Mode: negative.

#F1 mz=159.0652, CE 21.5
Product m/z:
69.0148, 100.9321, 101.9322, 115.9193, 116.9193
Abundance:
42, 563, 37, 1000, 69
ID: Reads as inorganic or metal-containing ion. The spectrum may be mixed. Elutes at 1059 s.

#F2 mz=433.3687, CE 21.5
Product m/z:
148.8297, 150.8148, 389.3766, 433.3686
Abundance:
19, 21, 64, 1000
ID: Tentative composition C28H49O3-. A better scan would help confirm this. Elutes at 1060 s.

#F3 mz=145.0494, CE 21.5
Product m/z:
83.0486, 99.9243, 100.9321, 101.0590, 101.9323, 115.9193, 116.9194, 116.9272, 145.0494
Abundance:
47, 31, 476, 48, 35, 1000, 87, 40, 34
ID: Reads as inorganic or metal-containing ion. The spectrum may be mixed. Elutes at 1066 s.

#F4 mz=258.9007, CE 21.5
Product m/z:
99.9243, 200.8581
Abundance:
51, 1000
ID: Reads as inorganic or metal-containing ion. A better scan would help confirm this. Elutes at 1059 s.

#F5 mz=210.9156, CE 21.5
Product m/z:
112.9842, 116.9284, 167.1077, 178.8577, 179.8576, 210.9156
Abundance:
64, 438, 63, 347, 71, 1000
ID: Reads as inorganic or metal-containing ion. Elutes at 1056 s.

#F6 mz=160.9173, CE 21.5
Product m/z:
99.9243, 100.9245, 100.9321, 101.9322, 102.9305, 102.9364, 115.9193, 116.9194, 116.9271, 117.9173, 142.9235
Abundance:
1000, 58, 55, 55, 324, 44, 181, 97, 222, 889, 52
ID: Reads as inorganic or metal-containing ion. The spectrum may be mixed. Elutes at 1062 s.

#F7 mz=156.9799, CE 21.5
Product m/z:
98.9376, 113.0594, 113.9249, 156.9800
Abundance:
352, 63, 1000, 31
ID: Reads as inorganic or metal-containing ion. Elutes at 1058 s.

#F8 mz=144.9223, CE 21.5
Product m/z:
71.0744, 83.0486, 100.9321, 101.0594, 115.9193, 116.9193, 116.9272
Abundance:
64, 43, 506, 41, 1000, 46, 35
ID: Reads as inorganic or metal-containing ion. Elutes at 1065 s.

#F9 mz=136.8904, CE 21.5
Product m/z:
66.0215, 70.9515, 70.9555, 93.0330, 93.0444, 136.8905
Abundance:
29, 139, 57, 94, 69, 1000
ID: Reads as inorganic or metal-containing ion. A better scan would help confirm this. Elutes at 1061 s.

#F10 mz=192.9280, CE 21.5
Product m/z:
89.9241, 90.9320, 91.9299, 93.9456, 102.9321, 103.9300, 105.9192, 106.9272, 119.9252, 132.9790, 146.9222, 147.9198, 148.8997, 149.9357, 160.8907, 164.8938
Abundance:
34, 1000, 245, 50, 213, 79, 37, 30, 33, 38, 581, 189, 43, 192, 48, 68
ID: Reads as inorganic or metal-containing ion. Elutes at 1060 s.

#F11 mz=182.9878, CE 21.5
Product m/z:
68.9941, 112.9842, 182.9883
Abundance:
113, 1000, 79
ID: Reads as inorganic or metal-containing ion. A better scan would help confirm this. Elutes at 1065 s.

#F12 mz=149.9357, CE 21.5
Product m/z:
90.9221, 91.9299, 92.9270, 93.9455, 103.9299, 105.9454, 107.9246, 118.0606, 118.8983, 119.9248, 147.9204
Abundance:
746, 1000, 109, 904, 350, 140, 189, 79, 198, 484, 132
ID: Reads as inorganic or metal-containing ion. Elutes at 1058 s.

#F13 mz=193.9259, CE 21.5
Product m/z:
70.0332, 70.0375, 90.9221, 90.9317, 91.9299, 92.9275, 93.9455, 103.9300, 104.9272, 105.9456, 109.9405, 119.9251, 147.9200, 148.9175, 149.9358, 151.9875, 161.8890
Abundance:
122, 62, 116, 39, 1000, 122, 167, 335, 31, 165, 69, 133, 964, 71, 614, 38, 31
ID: Reads as inorganic or metal-containing ion. Elutes at 1059 s.

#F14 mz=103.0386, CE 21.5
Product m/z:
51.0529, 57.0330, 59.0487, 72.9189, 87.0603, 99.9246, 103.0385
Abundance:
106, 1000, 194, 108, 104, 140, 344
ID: Losses from the precursor: CO2 to 59.0487, CH2O2 to 57.0330. No confident formula. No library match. Elutes at 1057 s.

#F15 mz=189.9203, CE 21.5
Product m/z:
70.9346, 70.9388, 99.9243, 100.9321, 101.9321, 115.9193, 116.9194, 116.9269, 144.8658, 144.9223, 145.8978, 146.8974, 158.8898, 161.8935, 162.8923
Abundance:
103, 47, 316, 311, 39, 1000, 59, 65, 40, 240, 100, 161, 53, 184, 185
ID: Reads as inorganic or metal-containing ion. Elutes at 1061 s.

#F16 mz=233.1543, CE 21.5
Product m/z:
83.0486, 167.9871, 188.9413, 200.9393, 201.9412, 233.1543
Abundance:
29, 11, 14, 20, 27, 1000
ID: Reads as inorganic or metal-containing ion. A better scan would help confirm this. Elutes at 1055 s.

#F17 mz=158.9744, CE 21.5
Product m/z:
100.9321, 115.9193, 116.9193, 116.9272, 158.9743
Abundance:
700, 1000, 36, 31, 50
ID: Reads as inorganic or metal-containing ion. Elutes at 1056 s.

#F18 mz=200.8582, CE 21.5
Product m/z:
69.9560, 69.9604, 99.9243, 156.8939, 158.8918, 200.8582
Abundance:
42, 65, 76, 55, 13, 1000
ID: Reads as inorganic or metal-containing ion. Elutes at 1054 s.

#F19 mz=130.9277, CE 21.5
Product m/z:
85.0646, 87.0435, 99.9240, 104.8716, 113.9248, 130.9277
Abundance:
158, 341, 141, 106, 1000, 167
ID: Reads as inorganic or metal-containing ion. The spectrum may be mixed. Elutes at 1062 s.

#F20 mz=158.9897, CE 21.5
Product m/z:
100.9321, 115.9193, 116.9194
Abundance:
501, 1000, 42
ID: Reads as inorganic or metal-containing ion. The spectrum may be mixed. Elutes at 1054 s.

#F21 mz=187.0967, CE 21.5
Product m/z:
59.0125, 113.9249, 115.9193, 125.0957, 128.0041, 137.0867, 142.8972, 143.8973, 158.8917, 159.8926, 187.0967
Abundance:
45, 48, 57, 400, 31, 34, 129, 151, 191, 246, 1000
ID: Reads as inorganic or metal-containing ion. A better scan would help confirm this. Elutes at 1058 s.

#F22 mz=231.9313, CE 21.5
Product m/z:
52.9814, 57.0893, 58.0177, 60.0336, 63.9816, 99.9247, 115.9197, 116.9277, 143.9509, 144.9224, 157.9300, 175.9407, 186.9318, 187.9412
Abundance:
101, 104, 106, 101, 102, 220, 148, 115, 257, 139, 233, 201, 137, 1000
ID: Reads as inorganic or metal-containing ion. Elutes at 1064 s.

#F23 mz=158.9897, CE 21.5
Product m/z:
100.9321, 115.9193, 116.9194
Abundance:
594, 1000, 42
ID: Reads as inorganic or metal-containing ion. The spectrum may be mixed. Elutes at 1065 s.

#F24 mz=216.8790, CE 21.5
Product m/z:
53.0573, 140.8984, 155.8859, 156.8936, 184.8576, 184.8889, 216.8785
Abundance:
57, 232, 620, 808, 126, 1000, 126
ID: Reads as inorganic or metal-containing ion. Elutes at 1058 s.

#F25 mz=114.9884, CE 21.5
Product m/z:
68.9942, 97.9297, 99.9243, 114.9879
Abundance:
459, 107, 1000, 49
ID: Reads as inorganic or metal-containing ion. A better scan would help confirm this. The spectrum may be mixed. Elutes at 1062 s.

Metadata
Organism: Solanum lycopersicum
Instrument: Thermo Q Exactive Plus Orbitrap
Preparation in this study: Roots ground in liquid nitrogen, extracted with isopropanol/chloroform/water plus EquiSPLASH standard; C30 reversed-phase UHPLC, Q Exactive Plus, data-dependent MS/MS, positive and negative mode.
Method: C30 reversed phase, negative mode
Material: roots
Treatment: hypoxia (48 h waterlogging)
Extract: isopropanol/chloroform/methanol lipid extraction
Strain: Moneymaker
Title: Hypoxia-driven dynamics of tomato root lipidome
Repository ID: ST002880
